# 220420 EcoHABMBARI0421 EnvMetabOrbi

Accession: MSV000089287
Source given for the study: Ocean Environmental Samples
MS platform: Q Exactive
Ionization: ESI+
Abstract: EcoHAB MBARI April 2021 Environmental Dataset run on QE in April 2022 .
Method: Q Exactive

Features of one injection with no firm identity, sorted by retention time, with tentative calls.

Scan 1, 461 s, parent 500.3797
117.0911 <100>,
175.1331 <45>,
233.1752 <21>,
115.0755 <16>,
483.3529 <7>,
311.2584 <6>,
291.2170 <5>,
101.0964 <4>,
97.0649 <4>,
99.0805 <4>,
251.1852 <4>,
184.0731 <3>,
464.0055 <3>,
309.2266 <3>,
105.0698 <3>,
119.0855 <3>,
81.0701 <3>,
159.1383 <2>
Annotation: [M+NH4]+ of C24H50O9, probably PPG (8), CC(O)COC(C)COC(C)COC(C)COC(C)COC(C)COC(C)COC(C)CO. Class: Organooxygen compounds.
Chance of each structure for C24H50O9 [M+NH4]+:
  PPG (8), CC(O)COC(C)COC(C)COC(C)COC(C)COC(C)COC(C)COC(C)CO: 0.75
  OCCCOCCCOCCCOCCCOCCCOCCCOCCCOCCCO: 0.05
  CC(O)COC(C)COC(C)COC(C)COCC(C)OCC(C)OCC(C)OCC(C)O: 0.04
  none of these: 0.16
Peaks:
  483.3529 = C24H51O9+
  233.1752 = C12H25O4+
  175.1331 = C9H19O3+
  117.0911 = C6H13O2+
  115.0755 = C6H11O2+
  101.0964 = C6H13O+

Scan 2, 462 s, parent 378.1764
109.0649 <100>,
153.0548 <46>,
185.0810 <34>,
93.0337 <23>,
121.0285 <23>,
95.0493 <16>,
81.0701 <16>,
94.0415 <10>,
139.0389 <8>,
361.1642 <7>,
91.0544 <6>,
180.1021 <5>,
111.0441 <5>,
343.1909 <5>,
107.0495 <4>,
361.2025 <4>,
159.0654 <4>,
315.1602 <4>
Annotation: C16H28NO9+; most likely C16H24O9 as [M+NH4]+. No structure assigned.
Peaks:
  185.0810 = C9H13O4+
  180.1021 = C10H14NO2+
  153.0548 = C8H9O3+
  139.0389 = C7H7O3+
  121.0285 = C7H5O2+
  111.0441 = C6H7O2+
  109.0649 = C7H9O+
  107.0495 = C7H7O+
  95.0493 = C6H7O+
  94.0415 = C6H6O+•
  93.0337 = C6H5O+
  91.0544 = C7H7+
  81.0701 = C6H9+

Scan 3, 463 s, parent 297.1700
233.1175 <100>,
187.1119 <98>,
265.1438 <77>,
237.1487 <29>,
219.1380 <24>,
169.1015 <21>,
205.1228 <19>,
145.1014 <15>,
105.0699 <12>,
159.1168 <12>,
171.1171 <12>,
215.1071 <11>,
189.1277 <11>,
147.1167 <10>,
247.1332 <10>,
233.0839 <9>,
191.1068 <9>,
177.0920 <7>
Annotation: C16H25O5+; most likely C16H24O5 as [M+H]+. No structure assigned.
Peaks:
  265.1438 = C15H21O4+
  247.1332 = C15H19O3+
  237.1487 = C14H21O3+
  233.1175 = C14H17O3+
  219.1380 = C14H19O2+
  215.1071 = C14H15O2+
  205.1228 = C13H17O2+
  191.1068 = C12H15O2+
  189.1277 = C13H17O+
  187.1119 = C13H15O+
  177.0920 = C11H13O2+
  171.1171 = C13H15+
  169.1015 = C13H13+
  159.1168 = C12H15+
  147.1167 = C11H15+
  145.1014 = C11H13+
  105.0699 = C8H9+

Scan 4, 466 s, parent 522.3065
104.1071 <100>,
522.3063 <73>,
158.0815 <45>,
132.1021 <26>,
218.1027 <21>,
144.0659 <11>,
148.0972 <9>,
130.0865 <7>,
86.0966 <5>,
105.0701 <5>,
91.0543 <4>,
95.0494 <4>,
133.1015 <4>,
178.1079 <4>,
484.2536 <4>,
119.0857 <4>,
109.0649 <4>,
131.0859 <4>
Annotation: Ion formula probably C28H44NO8+.
Peaks:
  522.3063 = C28H44NO8+ precursor
  218.1027 = C9H16NO5+
  158.0815 = C7H12NO3+
  148.0972 = C6H14NO3+
  144.0659 = C6H10NO3+
  133.1015 = C10H13+
  132.1021 = C6H14NO2+
  130.0865 = C6H12NO2+
  105.0701 = C8H9+
  104.1071 = C5H14NO+
  95.0494 = C6H7O+
  91.0543 = C7H7+
  86.0966 = C5H12N+

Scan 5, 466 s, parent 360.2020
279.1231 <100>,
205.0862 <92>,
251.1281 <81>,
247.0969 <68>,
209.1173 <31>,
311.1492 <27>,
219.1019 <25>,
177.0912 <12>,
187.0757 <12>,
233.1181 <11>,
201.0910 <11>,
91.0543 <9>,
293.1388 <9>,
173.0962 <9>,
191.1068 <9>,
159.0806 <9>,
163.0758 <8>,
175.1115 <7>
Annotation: Probably not a sample metabolite as such: calcium adduct ion, CaC12H33N4O4Na+.

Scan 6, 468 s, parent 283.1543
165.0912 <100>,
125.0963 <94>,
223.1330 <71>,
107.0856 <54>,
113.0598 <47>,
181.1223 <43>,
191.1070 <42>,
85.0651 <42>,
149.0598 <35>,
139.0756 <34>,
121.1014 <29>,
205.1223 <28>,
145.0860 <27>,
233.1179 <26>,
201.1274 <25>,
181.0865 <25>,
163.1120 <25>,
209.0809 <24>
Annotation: C15H23O5+; most likely C15H22O5 as [M+H]+. No structure assigned.
Peaks:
  233.1179 = C14H17O3+
  223.1330 = C13H19O3+
  209.0809 = C11H13O4+
  205.1223 = C13H17O2+
  201.1274 = C14H17O+
  191.1070 = C12H15O2+
  181.1223 = C11H17O2+
  181.0865 = C10H13O3+
  165.0912 = C10H13O2+
  163.1120 = C11H15O+
  149.0598 = C9H9O2+
  145.0860 = C7H13O3+
  139.0756 = C8H11O2+
  125.0963 = C8H13O+
  121.1014 = C9H13+
  113.0598 = C6H9O2+
  107.0856 = C8H11+
  85.0651 = C5H9O+

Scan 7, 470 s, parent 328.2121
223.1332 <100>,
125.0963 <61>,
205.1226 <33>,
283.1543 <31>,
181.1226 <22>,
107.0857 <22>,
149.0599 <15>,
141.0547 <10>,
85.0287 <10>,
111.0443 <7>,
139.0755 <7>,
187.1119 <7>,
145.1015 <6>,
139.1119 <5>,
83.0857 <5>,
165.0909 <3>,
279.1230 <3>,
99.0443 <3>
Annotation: C17H30NO5+; most likely C17H26O5 as [M+NH4]+. No structure assigned.
Peaks:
  283.1543 = C15H23O5+
  223.1332 = C13H19O3+
  181.1226 = C11H17O2+
  149.0599 = C9H9O2+
  145.1015 = C11H13+
  141.0547 = C7H9O3+
  139.1119 = C9H15O+
  139.0755 = C8H11O2+
  125.0963 = C8H13O+
  111.0443 = C6H7O2+
  107.0857 = C8H11+
  85.0287 = C4H5O2+
  83.0857 = C6H11+

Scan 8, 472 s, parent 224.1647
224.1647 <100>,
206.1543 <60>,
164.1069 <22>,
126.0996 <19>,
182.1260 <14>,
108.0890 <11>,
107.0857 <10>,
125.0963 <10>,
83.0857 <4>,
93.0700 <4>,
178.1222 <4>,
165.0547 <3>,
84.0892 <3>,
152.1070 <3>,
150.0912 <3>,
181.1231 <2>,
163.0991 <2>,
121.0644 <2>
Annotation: C13H22NO2+; most likely C13H21NO2 as [M+H]+. No structure assigned.
Chance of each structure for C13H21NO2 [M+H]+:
  CC(C)C=C1CC(C)(O)C2CCCN2C1=O: 0.05
  CC12CCC(C(=CNCCO)C1=O)C2(C)C (in silico): 0.05
  none of these: 0.90
Peaks:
  224.1647 = C13H22NO2+ precursor
  206.1543 = C13H20NO+
  181.1231 = C11H17O2+
  178.1222 = C11H16NO+
  164.1069 = C10H14NO+
  152.1070 = C9H14NO+
  150.0912 = C9H12NO+
  125.0963 = C8H13O+
  107.0857 = C8H11+
  93.0700 = C7H9+
  83.0857 = C6H11+

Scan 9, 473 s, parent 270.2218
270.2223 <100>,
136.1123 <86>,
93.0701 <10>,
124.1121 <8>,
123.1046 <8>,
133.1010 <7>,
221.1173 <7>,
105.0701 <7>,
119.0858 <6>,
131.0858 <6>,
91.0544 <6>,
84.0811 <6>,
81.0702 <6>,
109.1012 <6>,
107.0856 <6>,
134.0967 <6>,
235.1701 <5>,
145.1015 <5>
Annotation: C19H28N+; most likely C19H27N as [M+H]+. No structure assigned.
Peaks:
  270.2223 = C19H28N+ precursor
  145.1015 = C11H13+
  136.1123 = C9H14N+
  134.0967 = C9H12N+
  133.1010 = C10H13+
  131.0858 = C10H11+
  124.1121 = C8H14N+
  119.0858 = C9H11+
  109.1012 = C8H13+
  107.0856 = C8H11+
  105.0701 = C8H9+
  93.0701 = C7H9+
  91.0544 = C7H7+
  84.0811 = C5H10N+
  81.0702 = C6H9+

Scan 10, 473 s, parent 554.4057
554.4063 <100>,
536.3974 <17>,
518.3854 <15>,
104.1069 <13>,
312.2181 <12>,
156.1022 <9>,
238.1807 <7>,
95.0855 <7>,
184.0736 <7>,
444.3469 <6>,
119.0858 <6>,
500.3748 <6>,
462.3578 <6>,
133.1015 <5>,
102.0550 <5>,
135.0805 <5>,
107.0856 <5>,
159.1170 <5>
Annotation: Precursor loses 2 H2O to 518.3854, 3 H2O to 500.3748. Fragments with one fitting formula: 159.1170 C12H15+, 156.1022 C8H14NO2+, 135.0805 C9H11O+, 133.1015 C10H13+, 119.0858 C9H11+, 107.0856 C8H11+, 104.1069 C5H14NO+, 102.0550 C4H8NO2+, 95.0855 C7H11+. Often a marker: 104.1069 (choline); isomers are possible.

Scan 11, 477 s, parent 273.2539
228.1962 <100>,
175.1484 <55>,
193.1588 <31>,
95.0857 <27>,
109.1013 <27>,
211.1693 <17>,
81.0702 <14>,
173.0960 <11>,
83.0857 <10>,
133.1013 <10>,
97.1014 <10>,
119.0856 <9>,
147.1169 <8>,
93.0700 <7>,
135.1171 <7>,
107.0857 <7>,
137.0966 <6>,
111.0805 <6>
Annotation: Precursor loses C2H7N to 228.1962. Fragments with one fitting formula: 109.1013 C8H13+, 97.1014 C7H13+, 95.0857 C7H11+, 83.0857 C6H11+, 81.0702 C6H9+. Formula candidates: C15H33N2O2+ (70% of fragment height).

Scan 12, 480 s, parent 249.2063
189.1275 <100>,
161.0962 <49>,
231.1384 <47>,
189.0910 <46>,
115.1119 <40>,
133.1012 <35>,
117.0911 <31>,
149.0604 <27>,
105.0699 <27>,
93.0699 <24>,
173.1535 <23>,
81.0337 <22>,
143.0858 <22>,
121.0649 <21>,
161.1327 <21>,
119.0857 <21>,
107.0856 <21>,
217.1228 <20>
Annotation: Composition C13H29O4+; not identified further. A better scan would help confirm this.

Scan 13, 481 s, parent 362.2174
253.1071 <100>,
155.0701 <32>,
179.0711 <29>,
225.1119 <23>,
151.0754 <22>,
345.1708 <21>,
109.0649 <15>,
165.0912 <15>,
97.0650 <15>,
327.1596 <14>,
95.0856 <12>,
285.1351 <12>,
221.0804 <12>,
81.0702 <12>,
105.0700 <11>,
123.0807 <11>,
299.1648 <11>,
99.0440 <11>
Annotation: Ion formula probably C17H32NO7+. Another ion of the same compound would help confirm this.
Peaks:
  179.0711 = C10H11O3+
  165.0912 = C10H13O2+
  155.0701 = C8H11O3+
  151.0754 = C9H11O2+
  123.0807 = C8H11O+
  109.0649 = C7H9O+
  105.0700 = C8H9+
  99.0440 = C5H7O2+
  97.0650 = C6H9O+
  95.0856 = C7H11+
  81.0702 = C6H9+

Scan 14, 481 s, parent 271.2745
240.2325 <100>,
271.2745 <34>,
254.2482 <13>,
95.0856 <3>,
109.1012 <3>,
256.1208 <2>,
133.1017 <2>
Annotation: [M+H]+ of C16H34N2O; a weak lead is N-[3-(methylamino)propyl]dodecanamide, CCCCCCCCCCCC(=O)NCCCNC or something close to it.
Chance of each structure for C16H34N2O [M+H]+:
  N-[3-(methylamino)propyl]dodecanamide, CCCCCCCCCCCC(=O)NCCCNC: 0.65
  none of these: 0.35
Peaks:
  271.2745 = C16H35N2O+ precursor
  254.2482 = C16H32NO+
  240.2325 = C15H30NO+

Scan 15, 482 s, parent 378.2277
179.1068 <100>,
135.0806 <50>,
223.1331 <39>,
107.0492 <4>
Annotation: [M+NH4]+ of C21H28O5, probably CC(C)(c1ccc(OCCO)cc1)c1ccc(OCCOCCO)cc1.
Chance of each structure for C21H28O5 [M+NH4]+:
  CC(C)(c1ccc(OCCO)cc1)c1ccc(OCCOCCO)cc1: 0.81
  none of these: 0.19
Peaks:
  223.1331 = C13H19O3+ (piece *C(C)(C)c1ccc(OCCOCCO)cc1)
  179.1068 = C11H15O2+ (piece *C(C)(C)c1ccc(OCCO)cc1)
  135.0806 = C9H11O+

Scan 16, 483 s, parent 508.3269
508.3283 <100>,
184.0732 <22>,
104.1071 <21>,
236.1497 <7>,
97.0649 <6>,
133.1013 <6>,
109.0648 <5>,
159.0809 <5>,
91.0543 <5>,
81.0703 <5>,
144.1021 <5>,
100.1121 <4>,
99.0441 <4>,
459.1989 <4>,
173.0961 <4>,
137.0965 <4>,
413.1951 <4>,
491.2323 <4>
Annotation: Formula candidates: C28H46NO7+ (88% of fragment height). If C28H46NO7+: main product ions: 236.1497 C10H22NO5+, 173.0961 C12H13O+, 159.0809 C11H11O+, 144.1021 C7H14NO2+, 137.0965 C9H13O+, 133.1013 C10H13+, 109.0648 C7H9O+, 104.1071 C5H14NO+, 100.1121 C6H14N+, 99.0441 C5H7O2+, 97.0649 C6H9O+, 91.0543 C7H7+, 81.0703 C6H9+.

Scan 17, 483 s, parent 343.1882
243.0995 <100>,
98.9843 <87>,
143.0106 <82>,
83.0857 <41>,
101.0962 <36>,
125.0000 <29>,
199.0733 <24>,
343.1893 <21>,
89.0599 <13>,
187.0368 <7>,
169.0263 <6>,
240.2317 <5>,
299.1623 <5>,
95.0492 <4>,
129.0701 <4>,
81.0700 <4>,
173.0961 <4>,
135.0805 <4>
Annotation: [M+H]+ of C14H31O7P; best candidate, uncertain: bis(2-butoxyethyl) 2-hydroxyethyl phosphate, CCCCOCCOP(=O)(OCCO)OCCOCCCC. Class: Organic phosphoric acids and derivatives.
Chance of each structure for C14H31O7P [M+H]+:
  bis(2-butoxyethyl) 2-hydroxyethyl phosphate, CCCCOCCOP(=O)(OCCO)OCCOCCCC: 0.62
  CCCCOCCOCCOP(=O)(O)OCCOCCCC (in silico): 0.05
  none of these: 0.33
Peaks:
  343.1893 = C14H32O7P+ precursor
  299.1623 = C12H28O6P+
  243.0995 = C8H20O6P+
  199.0733 = C6H16O5P+
  187.0368 = C4H12O6P+
  173.0961 = C12H13O+
  169.0263 = C4H10O5P+
  143.0106 = C2H8O5P+
  129.0701 = C10H9+
  125.0000 = C2H6O4P+
  101.0962 = C6H13O+
  98.9843 = H4O4P+
  95.0492 = C6H7O+
  89.0599 = C4H9O2+
  83.0857 = C6H11+
  81.0700 = C6H9+

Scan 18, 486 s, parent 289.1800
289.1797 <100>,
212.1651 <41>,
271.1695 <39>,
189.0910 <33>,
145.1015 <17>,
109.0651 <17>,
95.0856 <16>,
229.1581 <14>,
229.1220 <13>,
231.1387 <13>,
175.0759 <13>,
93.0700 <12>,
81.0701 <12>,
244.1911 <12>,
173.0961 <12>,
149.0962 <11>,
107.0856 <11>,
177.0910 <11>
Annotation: Composition C18H25O3+; not identified further.
Peaks:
  289.1797 = C18H25O3+ precursor
  271.1695 = C18H23O2+
  231.1387 = C15H19O2+
  229.1581 = C16H21O+
  229.1220 = C15H17O2+
  189.0910 = C12H13O2+
  177.0910 = C11H13O2+
  175.0759 = C11H11O2+
  173.0961 = C12H13O+
  149.0962 = C10H13O+
  145.1015 = C11H13+
  109.0651 = C7H9O+
  107.0856 = C8H11+
  95.0856 = C7H11+
  93.0700 = C7H9+
  81.0701 = C6H9+

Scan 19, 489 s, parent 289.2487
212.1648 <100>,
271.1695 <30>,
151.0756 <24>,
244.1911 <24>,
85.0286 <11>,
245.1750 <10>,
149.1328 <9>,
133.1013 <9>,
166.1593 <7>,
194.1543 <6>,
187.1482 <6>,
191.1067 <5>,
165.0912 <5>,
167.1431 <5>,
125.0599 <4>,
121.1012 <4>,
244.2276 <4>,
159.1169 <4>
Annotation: Ion formula probably C15H33N2O3+.
Peaks:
  244.2276 = C14H30NO2+
  244.1911 = C13H26NO3+
  212.1648 = C12H22NO2+
  194.1543 = C12H20NO+
  151.0756 = C9H11O2+
  149.1328 = C11H17+
  133.1013 = C10H13+
  125.0599 = C7H9O2+
  121.1012 = C9H13+
  85.0286 = C4H5O2+

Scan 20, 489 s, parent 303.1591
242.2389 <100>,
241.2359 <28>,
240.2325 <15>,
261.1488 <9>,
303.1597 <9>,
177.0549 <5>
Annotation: Composition C18H23O4+; not identified further. A better scan would help confirm this. Some main peaks are unassigned, so the spectrum may be mixed.

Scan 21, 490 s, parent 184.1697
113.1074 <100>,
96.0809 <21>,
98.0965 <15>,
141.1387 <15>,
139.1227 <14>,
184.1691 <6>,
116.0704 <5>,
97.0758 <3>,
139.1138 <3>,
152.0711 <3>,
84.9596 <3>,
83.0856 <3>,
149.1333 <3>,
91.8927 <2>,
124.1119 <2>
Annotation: Ion formula probably C11H22NO+. The call may need more than this one scan. Some main peaks are unassigned, so the spectrum may be mixed.

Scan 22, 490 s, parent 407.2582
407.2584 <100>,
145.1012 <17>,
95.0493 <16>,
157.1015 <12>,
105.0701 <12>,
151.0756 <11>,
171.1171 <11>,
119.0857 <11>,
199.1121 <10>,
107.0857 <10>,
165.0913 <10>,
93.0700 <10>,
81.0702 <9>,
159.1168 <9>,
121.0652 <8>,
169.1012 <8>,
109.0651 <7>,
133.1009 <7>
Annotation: Ion formula probably C27H35O3+.
Peaks:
  407.2584 = C27H35O3+ precursor
  199.1121 = C14H15O+
  171.1171 = C13H15+
  169.1012 = C13H13+
  165.0913 = C10H13O2+
  159.1168 = C12H15+
  157.1015 = C12H13+
  151.0756 = C9H11O2+
  145.1012 = C11H13+
  133.1009 = C10H13+
  121.0652 = C8H9O+
  119.0857 = C9H11+
  109.0651 = C7H9O+
  107.0857 = C8H11+
  105.0701 = C8H9+
  95.0493 = C6H7O+
  93.0700 = C7H9+
  81.0702 = C6H9+

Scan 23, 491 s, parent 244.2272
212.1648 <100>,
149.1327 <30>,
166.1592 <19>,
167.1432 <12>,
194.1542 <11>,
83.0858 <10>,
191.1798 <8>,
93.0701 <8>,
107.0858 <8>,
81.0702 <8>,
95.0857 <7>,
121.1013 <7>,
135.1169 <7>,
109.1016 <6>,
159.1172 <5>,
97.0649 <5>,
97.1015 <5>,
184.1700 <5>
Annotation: Composition C14H30NO2+; not identified further. Some main peaks are unassigned, so the spectrum may be mixed.

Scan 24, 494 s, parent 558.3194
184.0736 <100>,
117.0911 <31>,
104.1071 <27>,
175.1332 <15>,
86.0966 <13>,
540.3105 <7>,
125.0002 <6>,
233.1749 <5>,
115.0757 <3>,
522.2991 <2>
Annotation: Tentatively the lipid LPC 20:5;O (C28H48NO8P, [M+H]+).
Peaks:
  540.3105 = C28H47NO7P+
  233.1749 = C12H25O4+
  184.0736 = C5H15NO4P+
  175.1332 = C9H19O3+
  125.0002 = C2H6O4P+
  117.0911 = C6H13O2+
  104.1071 = C5H14NO+
  86.0966 = C5H12N+

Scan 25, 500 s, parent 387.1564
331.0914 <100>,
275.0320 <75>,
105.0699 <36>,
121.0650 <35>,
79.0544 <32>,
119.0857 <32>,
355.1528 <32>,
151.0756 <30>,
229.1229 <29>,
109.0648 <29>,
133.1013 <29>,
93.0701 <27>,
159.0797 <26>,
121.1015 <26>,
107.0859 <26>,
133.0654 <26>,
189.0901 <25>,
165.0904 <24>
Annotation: Fragments with one fitting formula: 151.0756 C9H11O2+, 133.1013 C10H13+, 121.1015 C9H13+, 121.0650 C8H9O+, 119.0857 C9H11+, 109.0648 C7H9O+, 107.0859 C8H11+, 105.0699 C8H9+, 93.0701 C7H9+, 79.0544 C6H7+.
